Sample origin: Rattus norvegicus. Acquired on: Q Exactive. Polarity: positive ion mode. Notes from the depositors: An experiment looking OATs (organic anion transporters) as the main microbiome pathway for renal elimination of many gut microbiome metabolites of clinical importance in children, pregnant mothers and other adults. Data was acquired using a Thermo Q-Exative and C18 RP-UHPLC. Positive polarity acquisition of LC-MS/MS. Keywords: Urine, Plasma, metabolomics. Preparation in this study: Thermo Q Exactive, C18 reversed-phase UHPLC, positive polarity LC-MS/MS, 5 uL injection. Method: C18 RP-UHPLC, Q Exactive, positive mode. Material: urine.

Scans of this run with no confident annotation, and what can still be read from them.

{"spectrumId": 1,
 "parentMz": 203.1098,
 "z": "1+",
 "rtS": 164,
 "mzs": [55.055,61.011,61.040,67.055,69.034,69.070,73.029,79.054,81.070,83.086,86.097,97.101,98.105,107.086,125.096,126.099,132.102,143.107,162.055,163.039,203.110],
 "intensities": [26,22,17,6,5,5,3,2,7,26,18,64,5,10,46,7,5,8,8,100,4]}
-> Fragments with one fitting formula: 143.107 C8H15O2+, 125.096 C8H13O+, 97.101 C7H13+, 83.086 C6H11+, 81.070 C6H9+, 69.070 C5H9+, 69.034 C4H5O+, 67.055 C5H7+, 55.055 C4H7+. No formula scored well. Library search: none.

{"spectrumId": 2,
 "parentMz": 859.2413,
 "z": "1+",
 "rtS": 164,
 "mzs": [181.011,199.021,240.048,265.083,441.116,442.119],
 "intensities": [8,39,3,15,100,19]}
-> Best ion formula, uncertain: C42H44NaO18+. Estimated probability 0.78.
Annotated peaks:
- 441.116: C21H22NaO9+
- 265.083: C15H14NaO3+
- 199.021: C6H8NaO6+
- 181.011: C6H6NaO5+

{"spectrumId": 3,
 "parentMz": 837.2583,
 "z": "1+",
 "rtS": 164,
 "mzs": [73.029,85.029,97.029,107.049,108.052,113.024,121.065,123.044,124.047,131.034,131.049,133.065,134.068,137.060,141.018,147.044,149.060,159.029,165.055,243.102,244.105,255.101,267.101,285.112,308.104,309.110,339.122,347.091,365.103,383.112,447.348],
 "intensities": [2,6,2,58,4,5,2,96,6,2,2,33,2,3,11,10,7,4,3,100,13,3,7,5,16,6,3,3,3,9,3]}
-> Best ion formula, uncertain: C42H45O18+. Estimated probability 0.51.
Annotated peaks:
- 383.112: C21H19O7+
- 308.104: C19H16O4+•
- 285.112: C17H17O4+
- 267.101: C17H15O3+
- 243.102: C15H15O3+
- 159.029: C6H7O5+
- 149.060: C9H9O2+
- 147.044: C9H7O2+
- 141.018: C6H5O4+
- 133.065: C9H9O+
- 123.044: C7H7O2+
- 113.024: C5H5O3+
- 107.049: C7H7O+
- 85.029: C4H5O2+

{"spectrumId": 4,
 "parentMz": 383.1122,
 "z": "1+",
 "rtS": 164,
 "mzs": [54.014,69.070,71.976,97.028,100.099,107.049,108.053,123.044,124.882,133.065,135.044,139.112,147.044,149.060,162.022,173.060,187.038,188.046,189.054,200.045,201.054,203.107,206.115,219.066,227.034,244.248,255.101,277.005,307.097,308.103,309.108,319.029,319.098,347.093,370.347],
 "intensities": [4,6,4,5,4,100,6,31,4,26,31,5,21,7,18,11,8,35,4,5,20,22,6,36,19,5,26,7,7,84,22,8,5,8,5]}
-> Best ion formula, uncertain: C21H19O7+. Estimated probability 0.69.
Annotated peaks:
- 347.093: C21H15O5+ loss of 2 H2O
- 307.097: C19H15O4+ loss of C2H4O3
- 255.101: C16H15O3+
- 227.034: C13H7O4+
- 219.066: C12H11O4+
- 203.107: C13H15O2+
- 201.054: C12H9O3+
- 188.046: C11H8O3+•
- 173.060: C11H9O2+
- 149.060: C9H9O2+
- 147.044: C9H7O2+
- 135.044: C8H7O2+
- 133.065: C9H9O+
- 123.044: C7H7O2+
- 107.049: C7H7O+
- 97.028: C5H5O2+
- 69.070: C5H9+

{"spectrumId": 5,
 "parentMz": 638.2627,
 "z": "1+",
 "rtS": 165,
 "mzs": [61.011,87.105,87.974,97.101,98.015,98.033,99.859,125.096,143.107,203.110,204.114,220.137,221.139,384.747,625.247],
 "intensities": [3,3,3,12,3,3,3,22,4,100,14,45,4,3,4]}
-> Fragments with one fitting formula: 125.096 C8H13O+, 97.101 C7H13+. Candidate ion formulas, none certain: C31H44NO11S+ (77% of fragment height). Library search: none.

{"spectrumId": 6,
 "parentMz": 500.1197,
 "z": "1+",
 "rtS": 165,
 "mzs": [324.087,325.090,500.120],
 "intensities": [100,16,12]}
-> Likely formula C19H27NO11S ([M+Na]+, ion C19H27NNaO11S+). This ion alone may not settle the call. Estimated probability 0.84.
Annotated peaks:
- 500.120: C19H27NNaO11S+ (precursor)
- 324.087: C13H19NNaO5S+

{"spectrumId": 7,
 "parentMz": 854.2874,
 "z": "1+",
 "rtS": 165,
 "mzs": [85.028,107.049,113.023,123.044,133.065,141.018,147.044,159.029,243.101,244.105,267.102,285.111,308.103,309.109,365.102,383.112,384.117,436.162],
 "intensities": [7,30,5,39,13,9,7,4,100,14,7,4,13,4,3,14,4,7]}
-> Best ion formula, uncertain: C42H48NO18+. This ion alone may not settle the call. Estimated probability 0.76.
Annotated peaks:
- 436.162: C21H26NO9+
- 383.112: C21H19O7+
- 308.103: C19H16O4+•
- 267.102: C17H15O3+
- 243.101: C15H15O3+
- 159.029: C6H7O5+
- 147.044: C9H7O2+
- 141.018: C6H5O4+
- 133.065: C9H9O+
- 123.044: C7H7O2+
- 113.023: C5H5O3+
- 107.049: C7H7O+
- 85.028: C4H5O2+

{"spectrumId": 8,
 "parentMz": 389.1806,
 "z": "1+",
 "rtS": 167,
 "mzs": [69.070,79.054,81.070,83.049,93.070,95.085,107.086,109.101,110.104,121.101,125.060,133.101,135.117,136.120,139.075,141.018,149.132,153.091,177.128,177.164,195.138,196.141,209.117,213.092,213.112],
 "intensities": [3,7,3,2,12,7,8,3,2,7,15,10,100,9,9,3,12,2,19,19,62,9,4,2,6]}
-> Likely formula C18H28O9 ([M+H]+, ion C18H29O9+). Estimated probability 0.90.
Annotated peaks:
- 213.112: C11H17O4+
- 195.138: C12H19O2+
- 177.164: C13H21+
- 177.128: C12H17O+
- 149.132: C11H17+
- 139.075: C8H11O2+
- 135.117: C10H15+
- 133.101: C10H13+
- 125.060: C7H9O2+
- 121.101: C9H13+
- 107.086: C8H11+
- 95.085: C7H11+
- 93.070: C7H9+
- 79.054: C6H7+

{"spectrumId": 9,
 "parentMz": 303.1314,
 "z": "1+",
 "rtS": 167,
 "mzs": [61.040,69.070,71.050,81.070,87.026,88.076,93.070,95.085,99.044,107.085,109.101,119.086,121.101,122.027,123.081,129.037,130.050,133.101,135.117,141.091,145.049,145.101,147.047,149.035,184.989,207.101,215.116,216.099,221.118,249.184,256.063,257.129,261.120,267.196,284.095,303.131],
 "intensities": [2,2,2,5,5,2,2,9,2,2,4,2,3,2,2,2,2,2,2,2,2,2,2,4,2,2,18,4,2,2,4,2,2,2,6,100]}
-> Best ion formula, uncertain: C14H20N2NaO4+. A better scan would help confirm this. Estimated probability 0.84.
Annotated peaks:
- 303.131: C14H20N2NaO4+ (precursor)
- 261.120: C12H18N2NaO3+ loss of C2H2O
- 221.118: C13H17O3+ loss of CH3N2NaO
- 216.099: C11H15NNaO2+ loss of C3H5NO2
- 215.116: C11H16N2NaO+ loss of C3H4O3
- 207.101: C12H15O3+ loss of C2H5N2NaO
- 149.035: C7H5N2O2+
- 145.101: C11H13+
- 145.049: C6H9O4+
- 141.091: C8H13O2+
- 135.117: C10H15+
- 133.101: C10H13+
- 130.050: C5H8NO3+
- 123.081: C8H11O+
- 121.101: C9H13+
- 119.086: C9H11+
- 109.101: C8H13+
- 107.085: C8H11+
- 99.044: C5H7O2+
- 95.085: C7H11+
- 93.070: C7H9+
- 88.076: C4H10NO+
- 81.070: C6H9+
- 71.050: C4H7O+
- 69.070: C5H9+

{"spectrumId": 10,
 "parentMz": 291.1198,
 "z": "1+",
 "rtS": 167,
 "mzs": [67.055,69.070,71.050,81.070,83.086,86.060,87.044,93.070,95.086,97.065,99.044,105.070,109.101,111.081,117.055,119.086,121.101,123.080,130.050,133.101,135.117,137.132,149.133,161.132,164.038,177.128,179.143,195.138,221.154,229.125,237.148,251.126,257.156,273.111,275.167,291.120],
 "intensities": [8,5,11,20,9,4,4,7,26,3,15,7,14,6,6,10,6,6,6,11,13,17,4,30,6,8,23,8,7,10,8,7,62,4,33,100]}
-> Fragments with one fitting formula: 161.132 C12H17+, 149.133 C11H17+, 137.132 C10H17+, 135.117 C10H15+, 133.101 C10H13+, 130.050 C5H8NO3+, 123.080 C8H11O+, 121.101 C9H13+, 119.086 C9H11+, 117.055 C5H9O3+, 111.081 C7H11O+, 109.101 C8H13+, 105.070 C8H9+, 99.044 C5H7O2+, 97.065 C6H9O+, 95.086 C7H11+, 93.070 C7H9+, 87.044 C4H7O2+, 86.060 C4H8NO+, 83.086 C6H11+, 81.070 C6H9+, 71.050 C4H7O+, 69.070 C5H9+, 67.055 C5H7+. No formula scored well. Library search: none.

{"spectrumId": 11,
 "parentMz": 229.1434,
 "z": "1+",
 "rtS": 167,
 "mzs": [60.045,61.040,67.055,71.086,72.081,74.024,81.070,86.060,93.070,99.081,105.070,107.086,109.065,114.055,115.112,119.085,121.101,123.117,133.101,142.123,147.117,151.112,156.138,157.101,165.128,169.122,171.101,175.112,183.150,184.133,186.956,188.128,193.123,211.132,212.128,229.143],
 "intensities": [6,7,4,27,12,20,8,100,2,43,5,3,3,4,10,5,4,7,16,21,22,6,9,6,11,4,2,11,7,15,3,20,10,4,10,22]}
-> Likely formula C12H20O4 ([M+H]+, ion C12H21O4+). Much of the strong signal is not assigned to this ion.

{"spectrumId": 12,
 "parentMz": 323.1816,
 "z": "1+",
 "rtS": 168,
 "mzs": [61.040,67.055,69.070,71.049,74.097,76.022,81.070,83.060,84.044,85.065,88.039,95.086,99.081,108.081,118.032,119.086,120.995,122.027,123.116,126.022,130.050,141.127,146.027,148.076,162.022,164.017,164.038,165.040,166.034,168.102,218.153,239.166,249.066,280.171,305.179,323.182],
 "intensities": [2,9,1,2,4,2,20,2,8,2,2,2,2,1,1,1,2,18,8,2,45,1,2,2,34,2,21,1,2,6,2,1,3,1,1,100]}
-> Fragments with one fitting formula: 130.050 C5H8NO3+, 123.116 C9H15+, 84.044 C4H6NO+, 81.070 C6H9+, 74.097 C4H12N+, 67.055 C5H7+. No formula scored well. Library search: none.

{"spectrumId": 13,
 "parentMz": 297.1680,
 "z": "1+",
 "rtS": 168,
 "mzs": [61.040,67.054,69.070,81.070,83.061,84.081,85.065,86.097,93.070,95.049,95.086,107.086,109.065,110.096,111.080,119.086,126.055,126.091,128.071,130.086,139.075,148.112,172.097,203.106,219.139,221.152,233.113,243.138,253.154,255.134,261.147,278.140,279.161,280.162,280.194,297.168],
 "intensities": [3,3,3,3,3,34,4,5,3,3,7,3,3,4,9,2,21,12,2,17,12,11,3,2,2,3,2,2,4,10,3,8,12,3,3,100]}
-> Fragments with one fitting formula: 148.112 C10H14N+, 130.086 C6H12NO2+, 126.091 C7H12NO+, 119.086 C9H11+, 111.080 C7H11O+, 110.096 C7H12N+, 109.065 C7H9O+, 107.086 C8H11+, 95.086 C7H11+, 95.049 C6H7O+, 93.070 C7H9+, 86.097 C5H12N+, 85.065 C5H9O+, 84.081 C5H10N+, 83.061 C4H7N2+, 81.070 C6H9+, 69.070 C5H9+, 67.054 C5H7+. No formula scored well. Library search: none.

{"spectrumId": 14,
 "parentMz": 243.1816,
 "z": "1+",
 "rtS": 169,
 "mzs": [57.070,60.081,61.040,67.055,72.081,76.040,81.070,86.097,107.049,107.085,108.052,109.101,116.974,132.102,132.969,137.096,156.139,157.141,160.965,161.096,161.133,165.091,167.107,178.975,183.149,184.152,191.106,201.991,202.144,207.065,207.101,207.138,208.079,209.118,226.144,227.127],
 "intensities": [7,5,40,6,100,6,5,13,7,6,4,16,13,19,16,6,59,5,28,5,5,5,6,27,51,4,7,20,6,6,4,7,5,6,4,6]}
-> Fragments with one fitting formula: 156.139 C9H18NO+, 132.102 C6H14NO2+, 109.101 C8H13+, 107.085 C8H11+, 86.097 C5H12N+, 76.040 C2H6NO2+, 72.081 C4H10N+, 67.055 C5H7+. Candidate ion formulas, none certain: C11H23N4O2+ (59% of fragment height). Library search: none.

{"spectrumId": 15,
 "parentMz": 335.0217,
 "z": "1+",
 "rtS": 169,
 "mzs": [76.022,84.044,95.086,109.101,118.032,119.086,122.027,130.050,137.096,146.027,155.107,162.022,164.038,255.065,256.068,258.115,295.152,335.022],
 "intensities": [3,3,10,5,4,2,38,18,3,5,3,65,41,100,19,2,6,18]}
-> Composition C15H11O7S+; not identified further. A better scan would help confirm this. Much of the strong signal is not assigned to this ion.

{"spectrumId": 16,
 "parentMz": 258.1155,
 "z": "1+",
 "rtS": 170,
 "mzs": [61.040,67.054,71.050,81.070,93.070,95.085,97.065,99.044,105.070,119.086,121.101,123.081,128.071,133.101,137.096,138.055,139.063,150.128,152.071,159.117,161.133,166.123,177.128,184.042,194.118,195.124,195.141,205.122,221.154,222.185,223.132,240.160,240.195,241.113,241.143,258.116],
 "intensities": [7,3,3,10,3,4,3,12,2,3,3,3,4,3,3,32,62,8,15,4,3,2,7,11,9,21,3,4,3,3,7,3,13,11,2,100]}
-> Fragments with one fitting formula: 161.133 C12H17+, 152.071 C8H10NO2+, 150.128 C10H16N+, 138.055 C7H8NO2+, 128.071 C6H10NO2+, 119.086 C9H11+, 99.044 C5H7O2+, 95.085 C7H11+, 93.070 C7H9+, 81.070 C6H9+. No formula scored well. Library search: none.
